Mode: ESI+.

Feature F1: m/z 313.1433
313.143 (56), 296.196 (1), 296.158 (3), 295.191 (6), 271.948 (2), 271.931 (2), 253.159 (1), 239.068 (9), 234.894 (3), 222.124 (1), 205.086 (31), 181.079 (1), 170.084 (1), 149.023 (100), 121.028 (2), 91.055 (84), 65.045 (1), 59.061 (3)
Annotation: [M+H]+ of C19H20O4; probably Benzyl butyl phthalate, CCCCOC(=O)c1ccccc1C(=O)OCc1ccccc1 or a near isomer. (p = 0.81). Observed at 8 s.
Peak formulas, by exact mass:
- 91.055 C7H7+
- 149.023 C8H5O3+
- 205.086 C12H13O3+
- 313.143 C19H21O4+ (precursor)
Chance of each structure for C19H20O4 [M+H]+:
- Benzyl butyl phthalate, CCCCOC(=O)c1ccccc1C(=O)OCc1ccccc1 (45%)
- not listed (55%)

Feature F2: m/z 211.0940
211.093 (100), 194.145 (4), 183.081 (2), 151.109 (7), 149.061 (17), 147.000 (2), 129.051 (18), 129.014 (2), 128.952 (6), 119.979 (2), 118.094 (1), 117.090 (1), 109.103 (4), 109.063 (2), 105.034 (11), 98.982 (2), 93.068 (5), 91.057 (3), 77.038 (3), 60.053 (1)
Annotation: Best ion formula, uncertain: C9H16NaO4+. (p = 0.56). Observed at 27 s.
Peak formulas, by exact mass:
- 77.038 C6H5+
- 105.034 C7H5O+
- 109.063 C5H10NaO+
- 117.090 C6H13O2+ (loss of C3H3NaO2)
- 129.014 C3H6NaO4+ (loss of C6H10)
- 129.051 C4H10NaO3+ (loss of C5H6O)
- 211.093 C9H16NaO4+ (precursor)

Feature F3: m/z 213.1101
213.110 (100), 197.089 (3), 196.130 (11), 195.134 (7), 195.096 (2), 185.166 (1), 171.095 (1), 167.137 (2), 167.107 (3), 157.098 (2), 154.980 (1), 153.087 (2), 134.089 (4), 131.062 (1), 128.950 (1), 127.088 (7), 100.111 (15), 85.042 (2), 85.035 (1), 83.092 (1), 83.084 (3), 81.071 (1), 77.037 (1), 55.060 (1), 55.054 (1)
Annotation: Small ions: 55.054 C4H7+. Observed at 27 s.

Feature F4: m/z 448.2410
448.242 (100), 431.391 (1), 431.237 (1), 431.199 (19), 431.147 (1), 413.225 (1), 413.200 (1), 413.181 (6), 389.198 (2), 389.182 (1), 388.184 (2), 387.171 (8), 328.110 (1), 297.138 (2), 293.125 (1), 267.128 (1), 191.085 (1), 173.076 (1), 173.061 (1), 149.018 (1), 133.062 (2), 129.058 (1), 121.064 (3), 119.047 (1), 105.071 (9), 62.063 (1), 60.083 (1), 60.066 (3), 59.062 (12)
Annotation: Small ions: 105.071 C8H9+, 59.062 C2H7N2+. Observed at 31 s.

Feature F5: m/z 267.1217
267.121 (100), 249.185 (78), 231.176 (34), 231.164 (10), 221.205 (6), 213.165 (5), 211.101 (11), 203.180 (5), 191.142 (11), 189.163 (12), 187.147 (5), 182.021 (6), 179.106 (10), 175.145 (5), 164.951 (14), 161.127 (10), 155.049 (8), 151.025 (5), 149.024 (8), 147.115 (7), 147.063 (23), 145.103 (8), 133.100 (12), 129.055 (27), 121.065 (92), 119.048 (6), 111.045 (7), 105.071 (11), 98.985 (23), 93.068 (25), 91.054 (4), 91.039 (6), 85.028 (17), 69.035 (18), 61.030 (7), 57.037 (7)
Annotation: Best ion formula, uncertain: C12H20NaO5+. The call may need more than this one scan. (p = 0.72). Observed at 33 s.
Peak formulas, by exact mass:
- 61.030 C2H5O2+
- 69.035 C4H5O+
- 85.028 C4H5O2+
- 91.039 C3H7O3+
- 91.054 C7H7+
- 105.071 C8H9+
- 119.048 C8H7O+
- 121.065 C8H9O+
- 129.055 C6H9O3+
- 133.100 C10H13+
- 179.106 C11H15O2+ (loss of CH5NaO3)
- 267.121 C12H20NaO5+ (precursor)

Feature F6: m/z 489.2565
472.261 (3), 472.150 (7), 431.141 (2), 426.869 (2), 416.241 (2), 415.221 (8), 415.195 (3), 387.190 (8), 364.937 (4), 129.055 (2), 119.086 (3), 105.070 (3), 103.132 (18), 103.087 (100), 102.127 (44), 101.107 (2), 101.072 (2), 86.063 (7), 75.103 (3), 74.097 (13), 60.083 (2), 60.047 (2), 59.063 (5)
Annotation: Small ions: 103.087 C4H11N2O+, 102.127 C6H16N+, 74.097 C4H12N+. Observed at 35 s.

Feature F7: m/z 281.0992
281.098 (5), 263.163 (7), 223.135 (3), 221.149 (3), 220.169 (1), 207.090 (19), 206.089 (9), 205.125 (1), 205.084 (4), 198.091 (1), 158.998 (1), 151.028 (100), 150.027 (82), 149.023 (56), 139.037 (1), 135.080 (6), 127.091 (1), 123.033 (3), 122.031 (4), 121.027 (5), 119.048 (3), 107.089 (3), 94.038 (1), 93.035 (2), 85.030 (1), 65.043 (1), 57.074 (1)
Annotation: Tentative formulas, best first: C10H21N2O3S2+, score 0.16. Observed at 36 s.

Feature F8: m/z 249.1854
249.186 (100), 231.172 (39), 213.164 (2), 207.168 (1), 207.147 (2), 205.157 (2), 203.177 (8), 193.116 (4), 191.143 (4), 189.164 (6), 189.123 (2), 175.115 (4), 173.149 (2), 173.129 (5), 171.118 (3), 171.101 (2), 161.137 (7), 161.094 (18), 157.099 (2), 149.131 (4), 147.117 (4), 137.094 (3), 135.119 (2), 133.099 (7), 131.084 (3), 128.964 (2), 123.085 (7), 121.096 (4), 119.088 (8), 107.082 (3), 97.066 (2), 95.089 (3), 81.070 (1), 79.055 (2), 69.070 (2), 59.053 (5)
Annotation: Best ion formula, uncertain: C16H25O2+. This scan alone may not settle the call. Observed at 38 s.

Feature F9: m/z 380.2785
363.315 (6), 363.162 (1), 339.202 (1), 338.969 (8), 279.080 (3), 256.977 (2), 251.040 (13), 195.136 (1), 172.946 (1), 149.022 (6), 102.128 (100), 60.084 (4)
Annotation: Small ions: 102.128 C6H16N+. Tentative formulas, best first: C22H38NO4+, score 0.33. Observed at 53 s.

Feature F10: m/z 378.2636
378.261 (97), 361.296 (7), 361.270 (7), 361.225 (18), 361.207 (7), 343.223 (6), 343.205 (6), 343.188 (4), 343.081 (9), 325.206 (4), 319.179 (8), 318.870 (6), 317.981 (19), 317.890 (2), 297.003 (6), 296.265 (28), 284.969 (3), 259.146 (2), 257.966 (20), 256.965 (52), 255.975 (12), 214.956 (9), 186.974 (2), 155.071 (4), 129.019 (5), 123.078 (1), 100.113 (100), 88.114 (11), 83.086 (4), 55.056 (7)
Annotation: Best ion formula, uncertain: C22H36NO4+. Observed at 63 s.

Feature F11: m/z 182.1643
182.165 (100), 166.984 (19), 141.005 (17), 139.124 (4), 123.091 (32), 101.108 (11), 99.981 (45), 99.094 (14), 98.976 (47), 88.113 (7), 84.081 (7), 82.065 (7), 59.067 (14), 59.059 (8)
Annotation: Best ion formula, uncertain: C10H20N3+. The call may need more than this one scan. Observed at 97 s.

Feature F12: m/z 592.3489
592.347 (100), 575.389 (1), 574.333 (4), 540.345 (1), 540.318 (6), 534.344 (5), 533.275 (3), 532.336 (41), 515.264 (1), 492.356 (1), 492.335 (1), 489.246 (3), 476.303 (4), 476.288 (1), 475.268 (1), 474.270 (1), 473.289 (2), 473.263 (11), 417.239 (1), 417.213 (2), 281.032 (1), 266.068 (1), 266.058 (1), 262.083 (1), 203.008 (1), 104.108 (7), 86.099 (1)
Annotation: Small ions: 104.108 C5H14NO+. Tentative formulas, best first: C32H50NO9+, score 0.23. Observed at 119 s.

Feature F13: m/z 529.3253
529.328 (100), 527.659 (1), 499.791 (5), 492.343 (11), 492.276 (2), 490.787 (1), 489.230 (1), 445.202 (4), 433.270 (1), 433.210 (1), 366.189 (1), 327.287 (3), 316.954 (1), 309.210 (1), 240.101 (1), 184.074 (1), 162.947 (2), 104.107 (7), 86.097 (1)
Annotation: Best ion formula, uncertain: C26H51NaO7P+. This ion alone may not settle the call. Observed at 125 s.

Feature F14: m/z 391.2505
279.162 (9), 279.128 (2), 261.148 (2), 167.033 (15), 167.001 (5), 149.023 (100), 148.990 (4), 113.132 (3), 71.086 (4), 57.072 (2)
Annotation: Tentative formulas, best first: C20H39O5S+, score 0.27. Observed at 133 s.

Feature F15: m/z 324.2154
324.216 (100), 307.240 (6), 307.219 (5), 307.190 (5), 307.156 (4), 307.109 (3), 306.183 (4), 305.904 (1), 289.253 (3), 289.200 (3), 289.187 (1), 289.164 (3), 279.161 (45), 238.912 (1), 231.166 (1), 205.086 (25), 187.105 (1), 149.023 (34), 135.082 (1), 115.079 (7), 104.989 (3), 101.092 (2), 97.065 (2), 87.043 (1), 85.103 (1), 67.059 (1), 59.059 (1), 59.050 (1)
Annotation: Best ion formula, uncertain: C18H30NO4+. This scan alone may not settle the call. Observed at 146 s.

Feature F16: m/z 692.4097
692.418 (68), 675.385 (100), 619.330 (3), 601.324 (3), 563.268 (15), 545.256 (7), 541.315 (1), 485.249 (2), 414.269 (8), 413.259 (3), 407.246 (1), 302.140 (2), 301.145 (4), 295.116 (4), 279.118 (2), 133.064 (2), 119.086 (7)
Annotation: Mass differences fit NH3 to 675.385. Small ions: 119.086 C9H11+. Tentative formulas, best first: C34H59N3NaO10+, score 0.22. Observed at 153 s.

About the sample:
Sample metadata: run type: standard; material: lipid standards; method: positive mode
Data set: Metabolomics Workbench ST000753 - GNPS - Comparison of the metabolome and lipidome of wild type and mdx/mTR mice
MassIVE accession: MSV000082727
